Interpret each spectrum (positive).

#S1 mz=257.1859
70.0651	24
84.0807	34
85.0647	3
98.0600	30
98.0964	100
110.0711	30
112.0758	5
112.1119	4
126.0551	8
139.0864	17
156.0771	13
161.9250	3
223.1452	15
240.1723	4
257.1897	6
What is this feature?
Ion C13H25N2O3+, likely [M+H]+ of C13H24N2O3; structure open. Likely class: Carboxylic acids and derivatives. This scan alone may not settle the call. The spectrum may be mixed. Retention 815 s. CE 50.
Peak assignments: 139.0864 C7H11N2O+ | 126.0551 C6H8NO2+ | 112.1119 C7H14N+ | 98.0964 C6H12N+ | 98.0600 C5H8NO+ | 84.0807 C5H10N+ | 70.0651 C4H8N+

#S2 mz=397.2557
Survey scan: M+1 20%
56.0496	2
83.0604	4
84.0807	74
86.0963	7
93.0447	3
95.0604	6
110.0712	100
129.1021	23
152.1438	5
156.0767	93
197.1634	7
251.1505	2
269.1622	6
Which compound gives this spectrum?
Tentatively CC(C)CC(NC(=O)C(Cc1cnc[nH]1)NC(=O)C(N)CCCCN)C(=O)O or a related isomer (C18H32N6O4, [M+H]+). Likely class: Polypeptides. Retention 815 s. CE 50.
Peak assignments: 156.0767 C6H10N3O2+ | 152.1438 C10H18N+ | 129.1021 C6H13N2O+ | 110.0712 C5H8N3+ | 95.0604 C5H7N2+ | 86.0963 C5H12N+ | 84.0807 C5H10N+

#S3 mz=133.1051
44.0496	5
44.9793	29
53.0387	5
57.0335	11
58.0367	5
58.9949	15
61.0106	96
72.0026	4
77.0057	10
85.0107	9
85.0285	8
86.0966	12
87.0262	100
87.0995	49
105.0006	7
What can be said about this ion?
Composition C6H14NO2+; not identified further. The selected precursor is its M+1 isotope peak. The spectrum may be mixed. Retention 814 s. CE 50.

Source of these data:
Sample origin: Escherichia coli
MS platform: Thermo Orbitrap Exploris 240
This injection: material: culture supernatant; time: 0 h; strain: clinical isolate; dose: 4x MIC
Study: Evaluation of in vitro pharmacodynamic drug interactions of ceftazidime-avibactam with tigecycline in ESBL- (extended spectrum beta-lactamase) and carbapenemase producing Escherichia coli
